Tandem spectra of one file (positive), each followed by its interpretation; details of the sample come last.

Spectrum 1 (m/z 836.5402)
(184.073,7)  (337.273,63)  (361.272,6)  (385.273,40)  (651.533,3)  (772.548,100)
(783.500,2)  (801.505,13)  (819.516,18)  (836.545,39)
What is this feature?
Composition C46H79NO10P+; not identified further. Likely class: Glycerophospholipids. This scan alone may not settle the call. Estimated probability 0.96. Retention time: 279 s.
Peak assignments: m/z 184.073 C5H15NO4P+; m/z 337.273 C21H37O3+; m/z 361.272 C23H37O3+; m/z 801.505 C46H74O9P+ (loss of H2O + NH3); m/z 819.516 C46H76O10P+ (loss of NH3); m/z 836.545 C46H79NO10P+ precursor

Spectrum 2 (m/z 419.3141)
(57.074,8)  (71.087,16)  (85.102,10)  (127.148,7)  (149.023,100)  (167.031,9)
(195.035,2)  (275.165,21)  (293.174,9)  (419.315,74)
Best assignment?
Composition C26H43O4+; not identified further. Likely class: Benzene and substituted derivatives. This scan alone may not settle the call. Estimated probability 0.97. Retention time: 280 s.
Peak assignments: m/z 127.148 C9H19+; m/z 149.023 C8H5O3+; m/z 275.165 C17H23O3+; m/z 293.174 C17H25O4+; m/z 419.315 C26H43O4+ precursor
Possible structures for C26H42O4 [M+H]+ (probability): Diisononyl phthalate, CC(C)CCCCCCOC(=O)c1ccccc1C(=O)OCCCCCCC(C)C 0.25; bis(3,4,4-trimethylhexyl) benzene-1,2-dicarboxylate, CCC(C)(C)C(C)CCOC(=O)c1ccccc1C(=O)OCCC(C)C(C)(C)CC 0.04; bis(4,5-dimethylheptyl) benzene-1,2-dicarboxylate, CCC(C)C(C)CCCOC(=O)c1ccccc1C(=O)OCCCC(C)C(C)CC 0.04; other 0.67

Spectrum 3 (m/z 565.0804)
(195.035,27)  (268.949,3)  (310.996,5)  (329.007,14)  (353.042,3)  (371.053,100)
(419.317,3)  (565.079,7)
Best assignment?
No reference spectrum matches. Formula candidates: C16H27N2O16P2+ (94% of fragment height). Retention time: 281 s.

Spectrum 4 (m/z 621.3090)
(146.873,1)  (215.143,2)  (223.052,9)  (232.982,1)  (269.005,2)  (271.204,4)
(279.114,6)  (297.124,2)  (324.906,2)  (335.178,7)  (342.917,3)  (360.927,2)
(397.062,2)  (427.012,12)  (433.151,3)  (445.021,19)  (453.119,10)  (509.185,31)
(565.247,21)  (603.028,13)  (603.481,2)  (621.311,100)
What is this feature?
Ion C33H51O7P2+, likely [M+H]+ of C33H50O7P2; structure open. This scan alone may not settle the call. Estimated probability 0.89. Retention time: 285 s.
Peak assignments: m/z 215.143 C15H19O+; m/z 223.052 C11H12O3P+; m/z 279.114 C15H20O3P+; m/z 297.124 C15H22O4P+; m/z 335.178 C19H28O3P+; m/z 397.062 C17H19O7P2+; m/z 509.185 C25H35O7P2+; m/z 565.247 C29H43O7P2+ (loss of C4H8); m/z 621.311 C33H51O7P2+ precursor
Possible structures for C33H50O7P2 [M+H]+ (probability): CC(C)(C)c1ccc(OP2OCC3(CO2)COP(=O)(Oc2ccc(C(C)(C)C)cc2C(C)(C)C)OC3)c(C(C)(C)C)c1 0.29; CC(C)(C)c1ccc(OP2(=O)OCC3(CO2)COP(=O)(c2ccc(C(C)(C)C)cc2C(C)(C)C)OC3)c(C(C)(C)C)c1 (in silico) 0.03; other 0.68

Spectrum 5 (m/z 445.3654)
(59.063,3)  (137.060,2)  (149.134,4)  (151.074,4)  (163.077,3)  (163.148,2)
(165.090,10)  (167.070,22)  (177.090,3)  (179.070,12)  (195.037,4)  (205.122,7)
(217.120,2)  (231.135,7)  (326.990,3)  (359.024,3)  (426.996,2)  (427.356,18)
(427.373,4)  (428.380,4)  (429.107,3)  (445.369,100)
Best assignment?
Best ion formula, uncertain: C29H49O3+. Likely class: Prenol lipids. Estimated probability 0.83. Retention time: 288 s.
Peak assignments: m/z 137.060 C8H9O2+; m/z 163.148 C12H19+; m/z 167.070 C9H11O3+; m/z 177.090 C11H13O2+; m/z 179.070 C10H11O3+; m/z 205.122 C13H17O2+; m/z 427.356 C29H47O2+ (loss of H2O); m/z 445.369 C29H49O3+ precursor
Possible structures for C29H48O3 [M+H]+ (probability): CC(=O)Oc1cc(C)c2c(c1)CCC(C)(CCCC(C)CCCC(C)CCCC(C)C)O2 0.21; Cc1c(C)c2c(c(C)c1O)CC(=O)C(C)(CCCC(C)CCCC(C)CCCC(C)C)O2 0.04; Cc1c(C)c2c(c(C=O)c1O)CCC(C)(CCCC(C)CCCC(C)CCCC(C)C)O2 0.04; other 0.71

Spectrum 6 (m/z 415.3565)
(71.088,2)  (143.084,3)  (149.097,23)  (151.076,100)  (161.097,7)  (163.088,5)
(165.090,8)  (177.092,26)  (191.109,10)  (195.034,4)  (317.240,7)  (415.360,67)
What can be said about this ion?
Best ion formula, uncertain: C28H47O2+. This scan alone may not settle the call. Estimated probability 0.81. Retention time: 290 s.
Peak assignments: m/z 151.076 C9H11O2+; m/z 161.097 C11H13O+; m/z 165.090 C10H13O2+; m/z 177.092 C11H13O2+; m/z 415.360 C28H47O2+ precursor
Possible structures for C28H46O2 [M+H]+ (probability): CC(C)=CCCC(C)CCCC(C)CCC1(C)CCc2c(C)c(O)c(C)c(C)c2O1 0.07; CC(=CCCC(C)CCCC1(C)CCc2cc(O)c(C)c(C)c2O1)CCCC(C)C 0.07; CC(C)=CCCC(C)CCCC(C)CCCC1(C)CCc2cc(O)c(C)c(C)c2O1 0.07; CC(=CCCC(C)CCCC1(C)CCc2c(C)c(O)cc(C)c2O1)CCCC(C)C 0.06; CC(C)=CCCC(C)CCCC(C)CCCC1(C)CCc2c(C)c(O)cc(C)c2O1 0.06; other 0.67

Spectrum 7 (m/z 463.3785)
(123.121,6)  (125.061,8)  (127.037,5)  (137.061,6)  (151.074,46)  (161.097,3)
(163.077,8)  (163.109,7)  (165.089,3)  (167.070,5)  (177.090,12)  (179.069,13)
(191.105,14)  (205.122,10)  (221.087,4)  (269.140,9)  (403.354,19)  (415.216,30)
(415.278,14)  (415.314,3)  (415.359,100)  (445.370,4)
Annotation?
Best ion formula, uncertain: C29H51O4+. This scan alone may not settle the call. Estimated probability 0.85. Retention time: 290 s.
Peak assignments: m/z 167.070 C9H11O3+; m/z 177.090 C11H13O2+; m/z 179.069 C10H11O3+; m/z 205.122 C13H17O2+; m/z 415.359 C28H47O2+ (loss of CH4O2); m/z 445.370 C29H49O3+ (loss of H2O)
Possible structures for C29H50O4 [M+H]+ (probability): Alpha-Tocospiro A, CC(=O)C1(O)C(C)=C(C)C(=O)C12CCC(C)(CCCC(C)CCCC(C)CCCC(C)C)O2 0.13; CC(C)C(C)C(C)CC(C)(O)C1=CCC2C3CC(O)C4(O)CC(O)CCC4(C)C3CCC12C 0.05; CC(=O)C12OC(C)(CCCC(C)CCCC(C)CCCC(C)C)CCC1(O)C(=O)C(C)=C2C 0.04; other 0.78

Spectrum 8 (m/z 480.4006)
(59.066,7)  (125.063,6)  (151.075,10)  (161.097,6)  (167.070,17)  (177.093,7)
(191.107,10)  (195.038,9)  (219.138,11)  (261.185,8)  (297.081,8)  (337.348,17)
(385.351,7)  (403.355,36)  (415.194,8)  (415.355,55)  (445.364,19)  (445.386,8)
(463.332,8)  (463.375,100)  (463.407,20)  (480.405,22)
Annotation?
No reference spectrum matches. Formula candidates: C27H55NNaO4+ (63% of fragment height). Neutral losses: NH3 to 463.375, H2O + NH3 to 445.364. Retention time: 290 s.

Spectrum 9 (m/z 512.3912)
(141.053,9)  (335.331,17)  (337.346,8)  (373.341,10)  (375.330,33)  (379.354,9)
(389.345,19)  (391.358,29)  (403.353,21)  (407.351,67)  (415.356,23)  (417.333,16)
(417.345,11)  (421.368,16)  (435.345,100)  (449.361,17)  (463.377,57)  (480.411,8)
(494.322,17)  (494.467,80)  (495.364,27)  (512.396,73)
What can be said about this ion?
Ion C29H54NO6+, likely [M+NH4]+ of C29H50O6; structure open. This scan alone may not settle the call. Estimated probability 0.86. Retention time: 291 s.
Peak assignments: m/z 335.331 C23H43O+; m/z 337.346 C23H45O+; m/z 391.358 C26H47O2+; m/z 407.351 C26H47O3+; m/z 415.356 C28H47O2+ (loss of CH7NO4); m/z 421.368 C27H49O3+ (loss of C2H5NO3); m/z 435.345 C27H47O4+ (loss of C2H7NO2); m/z 449.361 C28H49O4+ (loss of CH5NO2); m/z 512.396 C29H54NO6+ precursor

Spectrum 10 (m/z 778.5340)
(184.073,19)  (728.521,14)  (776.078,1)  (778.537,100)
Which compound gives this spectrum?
Ion C44H77NO8P+, likely [M+H]+ of C44H76NO8P; structure open. Likely class: Glycerophospholipids. Estimated probability 0.82. Retention time: 310 s.
Peak assignments: m/z 184.073 C5H15NO4P+; m/z 728.521 C40H75NO8P+ (loss of C4H2); m/z 778.537 C44H77NO8P+ precursor

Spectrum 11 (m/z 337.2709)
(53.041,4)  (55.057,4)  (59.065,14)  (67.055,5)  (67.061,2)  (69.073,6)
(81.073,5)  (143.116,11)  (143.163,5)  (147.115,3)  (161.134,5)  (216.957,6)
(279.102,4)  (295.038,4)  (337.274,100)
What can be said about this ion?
Best ion formula, uncertain: C21H37O3+. This scan alone may not settle the call. Retention time: 313 s.

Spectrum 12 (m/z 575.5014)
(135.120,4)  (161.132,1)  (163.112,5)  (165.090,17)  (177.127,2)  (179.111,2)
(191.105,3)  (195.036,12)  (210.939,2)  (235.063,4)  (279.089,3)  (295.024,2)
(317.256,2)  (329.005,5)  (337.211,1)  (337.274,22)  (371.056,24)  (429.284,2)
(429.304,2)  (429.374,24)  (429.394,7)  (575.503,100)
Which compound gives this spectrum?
Best ion formula, uncertain: C37H67O4+. Retention time: 313 s.

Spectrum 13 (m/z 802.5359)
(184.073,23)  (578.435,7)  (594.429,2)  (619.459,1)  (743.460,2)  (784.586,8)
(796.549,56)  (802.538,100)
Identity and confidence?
Best ion formula, uncertain: C46H77NO8P+. Retention time: 314 s.

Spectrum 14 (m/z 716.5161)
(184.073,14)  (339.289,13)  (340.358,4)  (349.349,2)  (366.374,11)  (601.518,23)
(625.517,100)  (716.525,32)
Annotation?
Best ion formula, uncertain: C39H75NO8P+. This scan alone may not settle the call. Retention time: 321 s.

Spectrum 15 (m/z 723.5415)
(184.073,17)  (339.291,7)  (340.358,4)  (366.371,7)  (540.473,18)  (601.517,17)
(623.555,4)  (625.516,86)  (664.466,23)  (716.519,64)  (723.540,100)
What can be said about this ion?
Composition C39H77N2NaO6P+; not identified further. Retention time: 321 s.

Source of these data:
Source: Rattus norvegicus
Preparation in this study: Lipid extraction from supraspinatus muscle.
Material: supraspinatus muscle
Time: 10 days after surgery
Health: rotator cuff tear
Setting: left shoulder
Title: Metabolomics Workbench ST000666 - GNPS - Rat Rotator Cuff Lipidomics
